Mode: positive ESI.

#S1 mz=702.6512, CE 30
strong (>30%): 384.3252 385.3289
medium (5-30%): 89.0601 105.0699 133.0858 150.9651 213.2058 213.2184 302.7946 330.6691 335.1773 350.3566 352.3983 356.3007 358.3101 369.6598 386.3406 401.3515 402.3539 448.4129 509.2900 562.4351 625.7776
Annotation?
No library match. No formula scored well. The spectrum may be mixed. Eluted at 13.3 min.

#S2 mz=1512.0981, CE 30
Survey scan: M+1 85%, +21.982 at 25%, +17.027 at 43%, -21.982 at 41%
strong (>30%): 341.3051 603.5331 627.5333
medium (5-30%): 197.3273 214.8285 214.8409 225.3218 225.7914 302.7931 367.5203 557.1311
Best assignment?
Best ion formula, uncertain: C84H157N2O16P2+. Another ion of the same compound would help confirm this. Much of the strong signal is not assigned to this ion. Eluted at 13.2 min.

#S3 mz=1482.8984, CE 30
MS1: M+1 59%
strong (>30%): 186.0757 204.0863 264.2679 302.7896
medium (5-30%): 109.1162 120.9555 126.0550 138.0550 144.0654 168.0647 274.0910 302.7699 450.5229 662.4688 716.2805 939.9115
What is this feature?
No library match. No formula scored well. Eluted at 13.3 min.

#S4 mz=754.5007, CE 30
strong (>30%): 184.0732 [C5H15NO4P+]
medium (5-30%): 78.0071 117.1059 120.1495 142.9807 146.9813 152.0001 165.9112 190.8379 214.8298 381.3844 456.4401 529.7032 550.4222
Identity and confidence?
Probably PS O-35:5, C41H72NO9P, as [M+H]+. The spectrum may be mixed. Eluted at 13.3 min.

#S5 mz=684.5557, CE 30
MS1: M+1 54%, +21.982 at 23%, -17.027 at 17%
strong (>30%): 81.0703 [C6H9+] 95.0858 [C7H11+] 339.2890 384.3251 385.3283
medium (5-30%): 69.0703 [C5H9+] 78.0426 83.0860 [C6H11+] 91.0546 [C7H7+] 93.0702 [C7H9+] 97.1013 [C7H13+] 105.0700 [C8H9+] 109.1013 [C8H13+] 121.1012 [C9H13+] 133.1010 [C10H13+] 135.1165 [C10H15+] 145.1012 [C11H13+] 171.1165 [C13H15+] 227.1790 [C17H23+] 302.7813 302.8014 311.2377 [C22H31O+] 330.2241 375.2082 385.2733 395.4066 402.3589 [C23H48NO4+] 521.6768
What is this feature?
Best ion formula, uncertain: C43H74NO5+. Eluted at 13.3 min.

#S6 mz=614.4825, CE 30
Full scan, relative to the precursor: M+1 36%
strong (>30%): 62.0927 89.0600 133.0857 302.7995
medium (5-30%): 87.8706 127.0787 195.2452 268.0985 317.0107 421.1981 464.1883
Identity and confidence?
Best ion formula, uncertain: C31H68NO10+. Eluted at 13.4 min.

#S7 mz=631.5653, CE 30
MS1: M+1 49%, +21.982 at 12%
strong (>30%): 57.0705 [C4H9+] 67.0547 [C5H7+] 69.0704 [C5H9+] 71.0860 [C5H11+] 81.0704 [C6H9+] 83.0859 [C6H11+] 85.1015 [C6H13+] 95.0858 [C7H11+] 97.1014 [C7H13+] 109.1014 [C8H13+] 123.1168 [C9H15+] 302.7875 341.3043
medium (5-30%): 62.9658 67.0648 79.0547 [C6H7+] 97.0651 [C6H9O+] 107.0857 [C8H11+] 111.1168 [C8H15+] 118.9695 121.1011 [C9H13+] 133.1010 [C10H13+] 137.1319 [C10H17+] 161.1326 [C12H17+] 238.2075 292.8342 335.1950 479.5250
Which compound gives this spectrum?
Best ion formula, uncertain: C41H75O4+. Eluted at 13.3 min.

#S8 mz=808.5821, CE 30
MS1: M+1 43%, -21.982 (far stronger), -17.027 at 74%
strong (>30%): 86.0969 [C5H12N+] 146.9816 [C2H5NaO4P+] 625.5157
medium (5-30%): 95.0858 [C7H11+] 184.0731 302.7928 603.5338 [C37H72NaO4+]
weak (<5%): 67.0548 69.0704 71.0736 71.0861 81.0704 97.1015 135.1167 162.7941 164.9928 188.0083 195.2360 265.2517 465.2375 467.2530 749.5071
Which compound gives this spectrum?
Likely formula C44H84NO8P ([M+Na]+, ion C44H84NNaO8P+). Likely class: Glycerophospholipids. Eluted at 13.3 min.

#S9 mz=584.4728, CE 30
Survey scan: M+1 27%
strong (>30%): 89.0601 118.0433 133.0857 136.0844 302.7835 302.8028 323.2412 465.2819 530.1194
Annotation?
Best ion formula, uncertain: C30H66NO9+. Much of the strong signal is not assigned to this ion. Eluted at 13.3 min.

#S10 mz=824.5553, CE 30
strong (>30%): 184.0730
medium (5-30%): 58.0103 86.0969 [C5H12N+] 97.1236 104.0676 106.8581 162.9556 [C2H5KO4P+] 162.9780 302.7821 302.8029 460.7181 543.5815 603.0421 619.0047 710.8180 710.8782
What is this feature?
Probably PC 36:2, C44H84NO8P, as [M+K]+. Another ion of the same compound would help confirm this. The spectrum may be mixed. Eluted at 13.4 min.

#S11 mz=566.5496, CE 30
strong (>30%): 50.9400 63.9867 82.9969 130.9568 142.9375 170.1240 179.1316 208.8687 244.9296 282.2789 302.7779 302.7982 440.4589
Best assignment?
Reads as inorganic or metal-containing ion. Eluted at 13.3 min.

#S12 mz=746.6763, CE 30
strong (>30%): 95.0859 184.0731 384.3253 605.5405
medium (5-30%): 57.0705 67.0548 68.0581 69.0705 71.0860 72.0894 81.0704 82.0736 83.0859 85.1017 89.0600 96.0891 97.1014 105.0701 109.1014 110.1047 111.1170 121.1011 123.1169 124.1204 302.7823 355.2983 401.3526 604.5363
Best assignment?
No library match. No formula scored well. The spectrum may be mixed. Eluted at 13.3 min.

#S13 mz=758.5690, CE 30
strong (>30%): 184.0731 [C5H15NO4P+] 299.0612
medium (5-30%): 73.0473 74.0969 [C4H12N+] 91.0577 149.0447 [C5H9O5+] 167.0552 225.0428 239.0947 [C15H13NO2+•] 344.9760 355.0697 359.0276 415.0368
weak (<5%): 66.0045 86.0968 102.9364 114.0734 136.8281 221.0833 225.0809 281.0509 285.0091 302.7846 341.0172 384.3234 414.3723 659.4948 701.6847
Identity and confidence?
Likely formula C42H80NO8P ([M+H]+, ion C42H81NO8P+). Likely class: Glycerophospholipids. The spectrum may be mixed. Eluted at 13.3 min.

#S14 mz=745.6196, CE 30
strong (>30%): 81.0703 [C6H9+] 95.0858 [C7H11+] 604.5369
medium (5-30%): 57.0705 [C4H9+] 67.0548 [C5H7+] 69.0704 [C5H9+] 71.0861 [C5H11+] 82.0737 83.0859 [C6H11+] 85.1015 [C6H13+] 93.0703 [C7H9+] 96.0892 97.1014 [C7H13+] 107.0856 [C8H11+] 109.1013 [C8H13+] 110.1045 111.1170 [C8H15+] 121.1011 [C9H13+] 123.1168 [C9H15+] 135.1166 [C10H15+] 137.1323 [C10H17+] 149.1322 [C11H17+] 184.0731 [C5H15NO4P+] 263.2367 [C18H31O+] 264.2391 603.5339
weak (<5%): 124.1199 384.3249
Best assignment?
Likely formula C42H85N2O6P ([M+H]+, ion C42H86N2O6P+). The spectrum may be mixed. Eluted at 13.3 min.

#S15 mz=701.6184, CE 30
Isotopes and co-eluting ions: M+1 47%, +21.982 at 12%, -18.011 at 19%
strong (>30%): 384.3253
medium (5-30%): 105.0702 [C8H9+] 131.0854 [C10H11+] 302.7901 355.2991 401.3520
weak (<5%): 59.9116 117.0701 [C9H9+] 122.0964 128.1070 145.1012 337.2881 367.2984 384.3027 384.3538
Identity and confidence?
Best ion formula, uncertain: C44H81N2O4+. Likely class: Fatty Acyls. Eluted at 13.3 min.
Possible structures for C44H80N2O4 [M+H]+ (probability): CCCCCCC(O)CCCCCCCCCCC(=O)NCc1cccc(CNC(=O)CCCCCCCCCCC(O)CCCCCC)c1: 50%; something else: 50%

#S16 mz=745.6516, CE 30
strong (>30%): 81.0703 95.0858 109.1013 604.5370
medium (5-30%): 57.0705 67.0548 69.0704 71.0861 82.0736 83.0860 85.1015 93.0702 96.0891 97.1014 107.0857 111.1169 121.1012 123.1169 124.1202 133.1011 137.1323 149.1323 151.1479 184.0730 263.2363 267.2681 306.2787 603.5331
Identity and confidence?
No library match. No formula scored well. The spectrum may be mixed. Eluted at 13.3 min.

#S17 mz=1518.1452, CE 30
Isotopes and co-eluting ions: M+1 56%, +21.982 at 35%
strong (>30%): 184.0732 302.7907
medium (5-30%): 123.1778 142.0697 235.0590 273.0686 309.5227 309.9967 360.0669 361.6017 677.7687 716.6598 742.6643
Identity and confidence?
Probably PC 33:0, C41H82NO8P, as [2M+Na]+. Another ion of the same compound would help confirm this. Eluted at 13.3 min.

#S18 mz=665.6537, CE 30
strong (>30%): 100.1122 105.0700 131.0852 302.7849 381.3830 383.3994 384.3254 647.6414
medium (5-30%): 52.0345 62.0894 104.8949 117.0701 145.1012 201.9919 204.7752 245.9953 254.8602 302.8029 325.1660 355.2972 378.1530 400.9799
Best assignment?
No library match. No formula scored well. The spectrum may be mixed. Eluted at 13.3 min.

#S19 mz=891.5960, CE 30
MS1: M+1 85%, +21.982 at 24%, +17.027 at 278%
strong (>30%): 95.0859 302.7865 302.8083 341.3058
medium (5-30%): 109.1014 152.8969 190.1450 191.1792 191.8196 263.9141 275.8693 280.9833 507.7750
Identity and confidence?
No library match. No formula scored well. Eluted at 13.3 min.

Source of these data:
Instrument: Thermo Q Exactive HF-X Orbitrap
Method: data-dependent MS2, positive mode
Run type: pooled QC
Sample metadata: chromatography: Reversed phase; Thermo Accucore C30 (150 x 2.1mm,2.6um); material: Hep3B Cells
Data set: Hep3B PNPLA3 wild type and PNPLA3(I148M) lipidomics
